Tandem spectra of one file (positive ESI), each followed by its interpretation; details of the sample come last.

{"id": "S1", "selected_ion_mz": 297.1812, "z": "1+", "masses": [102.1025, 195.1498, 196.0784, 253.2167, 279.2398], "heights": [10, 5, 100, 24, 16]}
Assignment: The ion is C15H25N2O4+. This scan alone may not settle the call. Some main peaks are unassigned, so the spectrum may be mixed. Eluted at 6.2 min.

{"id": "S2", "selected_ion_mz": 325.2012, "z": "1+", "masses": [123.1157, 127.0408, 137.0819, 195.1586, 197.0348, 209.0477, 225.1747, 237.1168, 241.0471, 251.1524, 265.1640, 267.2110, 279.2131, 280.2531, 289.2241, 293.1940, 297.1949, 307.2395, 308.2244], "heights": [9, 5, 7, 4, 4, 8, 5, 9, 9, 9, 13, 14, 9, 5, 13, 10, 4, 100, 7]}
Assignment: The ion is C18H29O5+. This scan alone may not settle the call. Some main peaks are unassigned, so the spectrum may be mixed. Eluted at 6.1 min.

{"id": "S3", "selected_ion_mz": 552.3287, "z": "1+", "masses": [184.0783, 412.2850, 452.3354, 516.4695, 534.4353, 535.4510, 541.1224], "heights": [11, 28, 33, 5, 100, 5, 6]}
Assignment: The ion is C26H51NO9P+. This scan alone may not settle the call. Some main peaks are unassigned, so the spectrum may be mixed. Eluted at 6.1 min.

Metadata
Organism or sample type: Mus musculus; MERS coronavirus
Mass spectrometer: LTQ Orbitrap Velos
Material: lung
Dose: 5x10^6 pfu
Strain: C57BL/6J-hDPP4
Time: day 7
Treatment: icMERS-CoV MA1 infection, 5x10^6 pfu
Method: lipidomics LC-MS/MS positive mode, LTQ Orbitrap Velos, HSS T3
Title: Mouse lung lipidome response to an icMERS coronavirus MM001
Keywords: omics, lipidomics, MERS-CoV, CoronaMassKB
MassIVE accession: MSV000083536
